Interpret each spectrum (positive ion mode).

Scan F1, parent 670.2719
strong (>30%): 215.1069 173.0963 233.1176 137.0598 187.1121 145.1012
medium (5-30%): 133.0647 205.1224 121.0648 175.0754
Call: Candidate ion formulas, none certain: C31H44NO15+, score 0.83. Top candidate: [M+NH4]+ of C31H40O15. Assuming C31H44NO15+: fragment formulas: 233.1176 C14H17O3+, 215.1069 C14H15O2+, 205.1224 C13H17O2+, 187.1121 C13H15O+, 175.0754 C11H11O2+, 173.0963 C12H13O+, 145.1012 C11H13+, 137.0598 C8H9O2+, 133.0647 C9H9O+, 121.0648 C8H9O+. RT 3.3 min.

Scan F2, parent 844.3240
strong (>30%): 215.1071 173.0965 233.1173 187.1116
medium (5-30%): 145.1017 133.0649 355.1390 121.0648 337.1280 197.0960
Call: By mass alone: 145.1017 C11H13+, 121.0648 C8H9O+. RT 3.2 min.

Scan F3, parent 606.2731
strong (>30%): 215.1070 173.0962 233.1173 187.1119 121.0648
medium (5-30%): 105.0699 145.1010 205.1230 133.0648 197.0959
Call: By mass alone: 145.1010 C11H13+, 121.0648 C8H9O+, 105.0699 C8H9+. Candidate ion formulas, none certain: C31H44NO9S+, score 0.16. RT 3.3 min.

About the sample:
Source: Cucumis melo (melon)
Acquired on: Q Exactive
Time: 5 days
Material: leaves
Treatment: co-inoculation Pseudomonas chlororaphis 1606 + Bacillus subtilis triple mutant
Study: bacterized leaves
Accession: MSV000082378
